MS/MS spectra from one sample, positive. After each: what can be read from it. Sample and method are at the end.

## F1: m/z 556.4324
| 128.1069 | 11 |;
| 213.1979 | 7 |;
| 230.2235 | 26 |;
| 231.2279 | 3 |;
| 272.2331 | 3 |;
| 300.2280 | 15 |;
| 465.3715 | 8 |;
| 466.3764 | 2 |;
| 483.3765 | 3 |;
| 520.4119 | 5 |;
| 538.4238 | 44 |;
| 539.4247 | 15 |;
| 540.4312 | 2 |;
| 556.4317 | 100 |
Ion C30H58N3O6+, likely [M+H]+ of C30H57N3O6; structure open. Elutes at 4.7 min.
Assigned peaks: 128.1069 = C7H14NO+ | 213.1979 = C12H25N2O+ | 230.2235 = C12H28N3O+ | 272.2331 = C14H30N3O2+ | 300.2280 = C15H30N3O3+ | 465.3715 = C27H49N2O4+ loss of C3H9NO2 | 520.4119 = C30H54N3O4+ loss of 2 H2O | 538.4238 = C30H56N3O5+ loss of H2O | 556.4317 = C30H58N3O6+ (precursor)

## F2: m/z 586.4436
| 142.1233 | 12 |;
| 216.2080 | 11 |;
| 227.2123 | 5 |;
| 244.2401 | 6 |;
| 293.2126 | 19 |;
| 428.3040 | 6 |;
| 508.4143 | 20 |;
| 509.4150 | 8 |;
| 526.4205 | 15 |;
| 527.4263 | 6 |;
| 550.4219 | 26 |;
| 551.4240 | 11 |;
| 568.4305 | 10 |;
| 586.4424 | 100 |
Ion formula probably C31H60N3O7+. Elutes at 4.7 min.
Assigned peaks: 142.1233 = C8H16NO+ | 216.2080 = C11H26N3O+ | 227.2123 = C13H27N2O+ | 244.2401 = C13H30N3O+ | 293.2126 = C18H29O3+ | 428.3040 = C23H42NO6+ | 508.4143 = C29H54N3O4+ loss of C2H6O3 | 526.4205 = C29H56N3O5+ loss of C2H4O2 | 550.4219 = C31H56N3O5+ loss of 2 H2O | 568.4305 = C31H58N3O6+ loss of H2O | 586.4424 = C31H60N3O7+ (precursor)

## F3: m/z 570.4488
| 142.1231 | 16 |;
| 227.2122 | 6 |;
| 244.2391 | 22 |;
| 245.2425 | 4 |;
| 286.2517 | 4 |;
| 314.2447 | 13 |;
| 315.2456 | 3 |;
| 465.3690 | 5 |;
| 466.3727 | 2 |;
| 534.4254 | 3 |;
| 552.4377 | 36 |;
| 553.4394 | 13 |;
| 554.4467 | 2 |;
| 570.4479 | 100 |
Ion formula probably C31H60N3O6+. Elutes at 4.8 min.
Assigned peaks: 142.1231 = C8H16NO+ | 227.2122 = C13H27N2O+ | 244.2391 = C13H30N3O+ | 314.2447 = C16H32N3O3+ | 465.3690 = C27H49N2O4+ | 534.4254 = C31H56N3O4+ loss of 2 H2O | 552.4377 = C31H58N3O5+ loss of H2O | 570.4479 = C31H60N3O6+ (precursor)

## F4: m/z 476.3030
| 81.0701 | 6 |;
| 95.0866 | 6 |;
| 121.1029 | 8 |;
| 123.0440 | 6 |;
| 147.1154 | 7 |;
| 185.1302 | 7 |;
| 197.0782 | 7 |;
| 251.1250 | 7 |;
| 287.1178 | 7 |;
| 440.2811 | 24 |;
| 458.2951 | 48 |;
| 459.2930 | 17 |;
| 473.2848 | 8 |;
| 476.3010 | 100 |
Ion C27H42NO6+, likely [M+H]+ of C27H41NO6; structure open. This scan alone may not settle the call. Elutes at 4.8 min.
Assigned peaks: 81.0701 = C6H9+ | 95.0866 = C7H11+ | 121.1029 = C9H13+ | 123.0440 = C7H7O2+ | 440.2811 = C27H38NO4+ loss of 2 H2O | 458.2951 = C27H40NO5+ loss of H2O | 476.3010 = C27H42NO6+ (precursor)

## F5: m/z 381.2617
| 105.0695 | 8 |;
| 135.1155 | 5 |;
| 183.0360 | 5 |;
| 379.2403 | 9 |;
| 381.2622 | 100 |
Ion formula probably C20H38NaO5+. This scan alone may not settle the call. Elutes at 5.1 min.

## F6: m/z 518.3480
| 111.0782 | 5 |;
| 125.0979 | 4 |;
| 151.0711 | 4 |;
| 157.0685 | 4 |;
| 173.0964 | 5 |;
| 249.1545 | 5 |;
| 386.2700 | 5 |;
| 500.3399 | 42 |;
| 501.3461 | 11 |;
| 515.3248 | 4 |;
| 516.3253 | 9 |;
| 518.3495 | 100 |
Ion formula probably C30H48NO6+. This scan alone may not settle the call. Elutes at 5.2 min.
Assigned peaks: 173.0964 = C12H13O+ | 386.2700 = C24H36NO3+ | 500.3399 = C30H46NO5+ loss of H2O | 518.3495 = C30H48NO6+ (precursor)

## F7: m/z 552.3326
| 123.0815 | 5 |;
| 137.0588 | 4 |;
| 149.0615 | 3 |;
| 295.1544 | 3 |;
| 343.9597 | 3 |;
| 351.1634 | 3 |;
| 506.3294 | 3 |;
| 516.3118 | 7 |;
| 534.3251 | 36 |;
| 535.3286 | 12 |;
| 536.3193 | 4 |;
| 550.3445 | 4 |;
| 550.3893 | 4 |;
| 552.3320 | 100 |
Ion formula probably C31H47NNaO6+. This scan alone may not settle the call. Elutes at 5.2 min.
Assigned peaks: 123.0815 = C8H11O+ | 137.0588 = C6H10NaO2+ | 149.0615 = C9H9O2+ | 506.3294 = C30H45NNaO4+ loss of CH2O2 | 534.3251 = C31H45NNaO5+ loss of H2O | 552.3320 = C31H47NNaO6+ (precursor)

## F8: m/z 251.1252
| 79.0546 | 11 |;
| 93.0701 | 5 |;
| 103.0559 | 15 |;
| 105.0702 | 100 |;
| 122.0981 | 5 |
Low-mass fragments fit 79.0546 C6H7+. Elutes at 5.3 min.

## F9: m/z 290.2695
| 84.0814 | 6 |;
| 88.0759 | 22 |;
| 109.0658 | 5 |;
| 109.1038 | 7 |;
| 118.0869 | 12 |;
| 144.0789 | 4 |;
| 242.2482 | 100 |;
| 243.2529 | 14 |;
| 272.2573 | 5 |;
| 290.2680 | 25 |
Ion C16H36NO3+, likely [M+H]+ of C16H35NO3; structure open. Class: Organonitrogen compounds. Elutes at 5.3 min.
Possible structures for C16H35NO3 [M+H]+ (probability): N,N-bis(2-hydroxyethyl)dodecan-1-amine oxide, CCCCCCCCCCCC[N+]([O-])(CCO)CCO, p=0.46 | something else, p=0.54
Assigned peaks: 84.0814 = C5H10N+ | 88.0759 = C4H10NO+ | 109.0658 = C7H9O+ | 118.0869 = C5H12NO2+ | 242.2482 = C15H32NO+ loss of CH4O2 | 272.2573 = C16H34NO2+ loss of H2O | 290.2680 = C16H36NO3+ (precursor)

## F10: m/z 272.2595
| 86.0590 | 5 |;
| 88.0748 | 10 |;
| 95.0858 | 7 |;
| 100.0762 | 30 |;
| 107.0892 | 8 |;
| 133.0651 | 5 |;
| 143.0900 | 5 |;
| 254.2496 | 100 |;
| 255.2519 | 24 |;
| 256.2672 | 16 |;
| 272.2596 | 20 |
Ion C16H34NO2+, likely [M+H]+ of C16H33NO2; structure open. Elutes at 5.4 min.
Possible structures for C16H33NO2 [M+H]+ (probability): CCCCCCCCCCCCN1CCOC(O)C1 (in silico), p=0.11 | something else, p=0.89
Assigned peaks: 88.0748 = C4H10NO+ | 95.0858 = C7H11+ | 100.0762 = C5H10NO+ | 254.2496 = C16H32NO+ loss of H2O | 272.2596 = C16H34NO2+ (precursor)

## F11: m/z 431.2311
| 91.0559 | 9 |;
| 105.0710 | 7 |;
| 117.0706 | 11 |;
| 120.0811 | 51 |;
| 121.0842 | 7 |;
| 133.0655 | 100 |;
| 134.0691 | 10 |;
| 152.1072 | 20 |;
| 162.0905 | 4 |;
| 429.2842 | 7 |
Ion formula probably C27H31N2O3+. Elutes at 5.5 min.
Possible structures for C27H30N2O3 [M+H]+ (probability): Cc1cc(C)cc(C(=O)NC(Cc2ccccc2)C(=O)NC(CO)Cc2ccccc2)c1 (in silico), p=0.11 | something else, p=0.89
Assigned peaks: 105.0710 = C8H9+ | 117.0706 = C9H9+ | 120.0811 = C8H10N+ | 133.0655 = C9H9O+ | 152.1072 = C9H14NO+

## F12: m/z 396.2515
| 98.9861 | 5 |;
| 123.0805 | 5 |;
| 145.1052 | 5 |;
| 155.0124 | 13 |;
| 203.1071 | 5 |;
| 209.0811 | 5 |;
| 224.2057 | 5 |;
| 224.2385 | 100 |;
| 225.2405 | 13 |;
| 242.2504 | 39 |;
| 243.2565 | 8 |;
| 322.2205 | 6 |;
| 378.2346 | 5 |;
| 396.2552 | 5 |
Ion C18H39NO6P+, likely [M+H]+ of C18H38NO6P; structure open. Elutes at 5.7 min.
Assigned peaks: 123.0805 = C8H11O+ | 203.1071 = C13H15O2+ | 224.2385 = C15H30N+ | 242.2504 = C15H32NO+ | 396.2552 = C18H39NO6P+ (precursor)

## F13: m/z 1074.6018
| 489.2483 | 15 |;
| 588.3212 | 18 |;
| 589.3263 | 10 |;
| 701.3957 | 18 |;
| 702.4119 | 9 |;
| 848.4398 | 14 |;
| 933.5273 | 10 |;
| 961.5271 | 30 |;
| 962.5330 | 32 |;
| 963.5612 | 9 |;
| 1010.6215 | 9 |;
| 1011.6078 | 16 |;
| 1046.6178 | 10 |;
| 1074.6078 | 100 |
Tentatively CCC(C)C1N=C(O)C(CC(C)C)N=C(O)C(CC[S+](C)[O-])N=C(O)C(C(C)CC)N=C(O)C(C(C)C)N=C(O)C(Cc2ccccc2)N=C(O)C(Cc2ccccc2)N=C(O)C2CCCN2C(=O)C2CCCN2C1=O or a related isomer (C56H83N9O10S, [M+H]+). Class: Carboxylic acids and derivatives. This scan alone may not settle the call. Elutes at 6.0 min.
Possible structures for C56H83N9O10S [M+H]+ (probability): CCC(C)C1N=C(O)C(CC(C)C)N=C(O)C(CC[S+](C)[O-])N=C(O)C(C(C)CC)N=C(O)C(C(C)C)N=C(O)C(Cc2ccccc2)N=C(O)C(Cc2ccccc2)N=C(O)C2CCCN2C(=O)C2CCCN2C1=O, p=0.35 | Cyclolinopeptide C, CCC(C)C1NC(=O)C(CC[S+](C)[O-])NC(=O)C(C(C)CC)NC(=O)C(C(C)C)NC(=O)C(Cc2ccccc2)NC(=O)C(Cc2ccccc2)NC(=O)C2CCCN2C(=O)C2CCCN2C(=O)C(C(C)CC)NC1=O, p=0.11 | something else, p=0.54
Assigned peaks: 1046.6178 = C55H84N9O9S+ loss of CO | 1074.6078 = C56H84N9O10S+ (precursor)

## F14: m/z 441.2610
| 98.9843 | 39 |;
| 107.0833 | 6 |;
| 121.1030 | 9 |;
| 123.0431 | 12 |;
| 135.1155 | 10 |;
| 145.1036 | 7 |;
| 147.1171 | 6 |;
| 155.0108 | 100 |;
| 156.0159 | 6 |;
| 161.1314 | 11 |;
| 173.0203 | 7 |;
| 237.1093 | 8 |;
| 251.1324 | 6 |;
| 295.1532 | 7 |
Tentatively the lipid LPG O-14:1 (C20H41O8P, [M+H]+). This scan alone may not settle the call. Elutes at 6.2 min.
Assigned peaks: 98.9843 = H4O4P+ | 147.1171 = C11H15+ | 155.0108 = C3H8O5P+ | 173.0203 = C3H10O6P+

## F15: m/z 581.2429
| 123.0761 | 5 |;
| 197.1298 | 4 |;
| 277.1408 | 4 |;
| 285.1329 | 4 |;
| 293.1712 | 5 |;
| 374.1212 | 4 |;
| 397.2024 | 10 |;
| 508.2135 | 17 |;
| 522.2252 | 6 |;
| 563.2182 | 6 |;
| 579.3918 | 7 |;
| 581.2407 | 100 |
Ion formula probably C33H33N4O6+. This scan alone may not settle the call. Elutes at 6.4 min.
Possible structures for C33H32N4O6 [M+H]+ (probability): CCC1=C(C)c2cc3nc(cc4[nH]c(c5c6[nH]c(cc1n2)c(C)c6OC(=O)C5=O)C(CCC(=O)O)C4C)C(C)=C3C1CO1 (in silico), p=0.07 | CCC1=C(C)c2cc3nc(cc4[nH]c(c5c6[nH]c(cc1n2)c(C)c6C(=O)OC5=O)C(CCC(=O)O)C4C)C(C)=C3C(C)=O, p=0.04 | C=CC1=C(C)c2nc1cc1nc(cc3[nH]c(cc4[nH]c(c(C)c4CCC(=O)O)c2C(=O)O)c(C(=O)O)c3C)C(CC)=C1C, p=0.03 | something else, p=0.86
Assigned peaks: 123.0761 = C3H11N2O3+ | 197.1298 = C10H17N2O2+ | 277.1408 = C11H21N2O6+ | 374.1212 = C26H16NO2+ | 508.2135 = C32H30NO5+ loss of CH3N3O | 581.2407 = C33H33N4O6+ (precursor)

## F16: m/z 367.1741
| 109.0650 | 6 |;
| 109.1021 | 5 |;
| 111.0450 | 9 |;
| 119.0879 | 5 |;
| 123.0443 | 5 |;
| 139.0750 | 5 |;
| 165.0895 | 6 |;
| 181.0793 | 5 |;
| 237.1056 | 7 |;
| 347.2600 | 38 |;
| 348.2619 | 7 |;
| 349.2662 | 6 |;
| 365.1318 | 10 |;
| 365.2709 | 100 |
Ion formula probably C17H28NaO7+. The call may need more than this one scan. Much of the strong signal is not assigned to this ion. Elutes at 6.7 min.

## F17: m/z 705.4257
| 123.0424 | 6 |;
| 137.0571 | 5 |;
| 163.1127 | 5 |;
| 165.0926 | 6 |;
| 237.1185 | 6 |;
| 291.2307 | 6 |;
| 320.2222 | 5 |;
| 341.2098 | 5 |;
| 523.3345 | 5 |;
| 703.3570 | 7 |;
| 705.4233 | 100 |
Ion formula probably C32H65O16+. This scan alone may not settle the call. Elutes at 6.9 min.

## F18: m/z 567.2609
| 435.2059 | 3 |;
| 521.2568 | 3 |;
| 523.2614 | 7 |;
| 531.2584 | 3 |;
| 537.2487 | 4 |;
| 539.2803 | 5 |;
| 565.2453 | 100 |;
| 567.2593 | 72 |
Formula candidates: C33H35N4O5+ (score 0.18, explains 87%). Elutes at 6.9 min.

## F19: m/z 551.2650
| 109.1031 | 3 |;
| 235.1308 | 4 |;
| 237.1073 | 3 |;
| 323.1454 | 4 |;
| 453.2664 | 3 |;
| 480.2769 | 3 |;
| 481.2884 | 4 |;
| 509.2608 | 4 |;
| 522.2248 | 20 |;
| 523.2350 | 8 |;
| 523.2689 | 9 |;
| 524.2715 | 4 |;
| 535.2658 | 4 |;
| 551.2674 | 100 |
Ion C33H35N4O4+, likely [M+H]+ of C33H34N4O4; structure open. Class: Tetrapyrroles and derivatives. This scan alone may not settle the call. Elutes at 7.0 min.
Possible structures for C33H34N4O4 [M+H]+ (probability): CCCC1=C(C)c2cc3nc(cc4[nH]c(cc5[nH]c6c(c1n2)C(=O)OC(=O)c6c5C)C(CC)C4C)C(C(C)=O)=C3C, p=0.12 | CCC1=C(C)C2=NC1=CC1=NC3=C(C(=O)OC(=O)C3=C1C)C1=NC(=CC3=NC(=C2)C(CC)=C3C)C(C)C1CCCO (in silico), p=0.03 | something else, p=0.85
Assigned peaks: 323.1454 = C24H19O+ | 453.2664 = C29H33N4O+ loss of C4H2O3 | 509.2608 = C31H33N4O3+ loss of C2H2O | 523.2350 = C31H31N4O4+ loss of C2H4 | 523.2689 = C32H35N4O3+ loss of CO | 551.2674 = C33H35N4O4+ (precursor)

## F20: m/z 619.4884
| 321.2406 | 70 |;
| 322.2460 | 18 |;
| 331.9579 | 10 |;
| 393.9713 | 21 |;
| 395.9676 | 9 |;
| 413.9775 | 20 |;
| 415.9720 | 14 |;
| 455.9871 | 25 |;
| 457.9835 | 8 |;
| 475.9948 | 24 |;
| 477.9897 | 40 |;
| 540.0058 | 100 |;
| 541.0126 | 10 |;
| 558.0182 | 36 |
Ion formula C36H68NaO6+; adduct and structure open. This scan alone may not settle the call. Much of the strong signal is not assigned to this ion. Elutes at 7.2 min.

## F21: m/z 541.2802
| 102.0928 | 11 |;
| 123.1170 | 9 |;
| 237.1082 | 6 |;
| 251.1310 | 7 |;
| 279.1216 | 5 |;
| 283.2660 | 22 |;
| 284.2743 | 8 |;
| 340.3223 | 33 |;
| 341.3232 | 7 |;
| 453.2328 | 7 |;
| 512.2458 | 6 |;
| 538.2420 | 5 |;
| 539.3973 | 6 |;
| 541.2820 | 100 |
Low-mass fragments fit 123.1170 C9H15+, 102.0928 C5H12NO+. Elutes at 7.4 min.

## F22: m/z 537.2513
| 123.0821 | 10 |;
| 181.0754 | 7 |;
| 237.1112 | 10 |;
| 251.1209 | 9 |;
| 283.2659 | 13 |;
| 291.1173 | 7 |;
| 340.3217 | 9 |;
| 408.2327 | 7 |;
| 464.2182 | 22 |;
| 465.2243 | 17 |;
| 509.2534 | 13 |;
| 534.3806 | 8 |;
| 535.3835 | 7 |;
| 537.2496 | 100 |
Ion formula probably C32H33N4O4+. This scan alone may not settle the call. Elutes at 7.5 min.

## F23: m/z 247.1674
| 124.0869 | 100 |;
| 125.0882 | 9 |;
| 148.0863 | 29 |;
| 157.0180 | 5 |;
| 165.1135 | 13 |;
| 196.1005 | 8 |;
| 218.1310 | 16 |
Ion formula probably C12H19N6+. Elutes at 7.9 min.
Assigned peaks: 124.0869 = C6H10N3+ | 148.0863 = C8H10N3+ loss of C4H9N3 | 165.1135 = C8H13N4+ loss of C4H6N2

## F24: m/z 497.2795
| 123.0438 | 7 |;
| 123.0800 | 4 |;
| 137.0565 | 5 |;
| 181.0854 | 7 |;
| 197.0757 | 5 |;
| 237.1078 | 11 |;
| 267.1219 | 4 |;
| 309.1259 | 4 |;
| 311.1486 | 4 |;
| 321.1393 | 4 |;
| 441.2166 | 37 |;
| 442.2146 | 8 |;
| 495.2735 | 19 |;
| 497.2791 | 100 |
[M+H]+ of C24H40N4O5S; best candidate, uncertain: Cc1c(C)c(S(=O)(=O)NC(N)=NCCCC(N)C(=O)OC(C)(C)C)c(C)c2c1OC(C)(C)CC2. This scan alone may not settle the call. Elutes at 8.0 min.
Possible structures for C24H40N4O5S [M+H]+ (probability): Cc1c(C)c(S(=O)(=O)NC(N)=NCCCC(N)C(=O)OC(C)(C)C)c(C)c2c1OC(C)(C)CC2, p=0.52 | something else, p=0.48
Assigned peaks: 123.0438 = C7H7O2+ | 123.0800 = C8H11O+ | 137.0565 = C3H9N2O4+ | 197.0757 = C9H13N2OS+ | 237.1078 = C12H17N2OS+ | 321.1393 = C15H21N4O2S+ | 441.2166 = C20H33N4O5S+ loss of C4H8

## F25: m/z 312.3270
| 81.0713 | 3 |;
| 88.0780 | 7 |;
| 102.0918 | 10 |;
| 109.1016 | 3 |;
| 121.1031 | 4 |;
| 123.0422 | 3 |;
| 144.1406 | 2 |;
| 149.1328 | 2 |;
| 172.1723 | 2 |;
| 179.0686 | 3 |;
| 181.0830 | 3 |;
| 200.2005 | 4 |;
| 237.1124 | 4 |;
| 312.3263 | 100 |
Ion formula probably C20H42NO+. Elutes at 9.1 min.

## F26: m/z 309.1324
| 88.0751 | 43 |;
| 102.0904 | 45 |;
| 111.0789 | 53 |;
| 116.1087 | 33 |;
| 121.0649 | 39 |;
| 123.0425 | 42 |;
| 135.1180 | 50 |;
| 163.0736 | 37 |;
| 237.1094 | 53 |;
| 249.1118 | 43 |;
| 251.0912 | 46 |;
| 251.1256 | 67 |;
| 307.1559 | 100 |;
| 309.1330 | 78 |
Ion formula probably C14H22NaO6+. This scan alone may not settle the call. Elutes at 9.1 min.
Assigned peaks: 111.0789 = C5H12NaO+ | 121.0649 = C8H9O+ | 123.0425 = C5H8NaO2+ | 135.1180 = C10H15+ | 163.0736 = C8H12NaO2+ | 237.1094 = C11H18NaO4+ loss of C3H4O2 | 249.1118 = C12H18NaO4+ loss of C2H4O2 | 251.1256 = C12H20NaO4+ loss of C2H2O2 | 309.1330 = C14H22NaO6+ (precursor)

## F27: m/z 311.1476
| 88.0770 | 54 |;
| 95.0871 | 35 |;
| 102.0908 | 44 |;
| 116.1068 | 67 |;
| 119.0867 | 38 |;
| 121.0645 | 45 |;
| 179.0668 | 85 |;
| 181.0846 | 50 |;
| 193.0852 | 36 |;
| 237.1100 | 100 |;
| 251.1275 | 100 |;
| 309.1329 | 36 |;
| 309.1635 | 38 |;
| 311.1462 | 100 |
Ion formula probably C14H24NaO6+. This scan alone may not settle the call. Elutes at 9.2 min.
Assigned peaks: 95.0871 = C7H11+ | 119.0867 = C9H11+ | 121.0645 = C8H9O+ | 181.0846 = C8H14NaO3+ | 237.1100 = C11H18NaO4+ loss of C3H6O2 | 251.1275 = C12H20NaO4+ loss of C2H4O2 | 311.1462 = C14H24NaO6+ (precursor)

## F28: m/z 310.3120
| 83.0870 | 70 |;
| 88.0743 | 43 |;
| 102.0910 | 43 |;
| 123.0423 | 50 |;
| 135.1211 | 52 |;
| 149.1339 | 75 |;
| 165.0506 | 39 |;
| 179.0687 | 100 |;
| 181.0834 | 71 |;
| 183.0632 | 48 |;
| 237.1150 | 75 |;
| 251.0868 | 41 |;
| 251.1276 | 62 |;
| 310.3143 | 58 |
Ion formula probably C20H40NO+. This scan alone may not settle the call. Much of the strong signal is not assigned to this ion. Elutes at 9.2 min.

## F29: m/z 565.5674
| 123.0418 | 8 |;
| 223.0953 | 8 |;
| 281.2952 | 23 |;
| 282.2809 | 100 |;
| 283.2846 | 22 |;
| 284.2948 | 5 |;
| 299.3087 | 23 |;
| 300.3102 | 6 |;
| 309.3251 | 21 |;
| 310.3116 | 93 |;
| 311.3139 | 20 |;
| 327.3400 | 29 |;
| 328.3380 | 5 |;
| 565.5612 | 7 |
[M+H]+ of C36H72N2O2; probably N-[2-(hexadecanoylamino)ethyl]octadecanamide, CCCCCCCCCCCCCCCCCC(=O)NCCNC(=O)CCCCCCCCCCCCCCC or a near isomer. Elutes at 9.2 min.
Possible structures for C36H72N2O2 [M+H]+ (probability): N-[2-(hexadecanoylamino)ethyl]octadecanamide, CCCCCCCCCCCCCCCCCC(=O)NCCNC(=O)CCCCCCCCCCCCCCC, p=0.71 | something else, p=0.29
Assigned peaks: 281.2952 = C18H37N2+ | 282.2809 = C18H36NO+ | 284.2948 = C18H38NO+ | 299.3087 = C18H39N2O+ | 309.3251 = C20H41N2+ | 310.3116 = C20H40NO+ | 327.3400 = C20H43N2O+

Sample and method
Species: Ceratotherium simum simum
MS platform: maXis
Preparation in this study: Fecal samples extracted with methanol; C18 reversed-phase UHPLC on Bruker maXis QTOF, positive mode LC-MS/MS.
Material: feces
Extract: methanol
Method: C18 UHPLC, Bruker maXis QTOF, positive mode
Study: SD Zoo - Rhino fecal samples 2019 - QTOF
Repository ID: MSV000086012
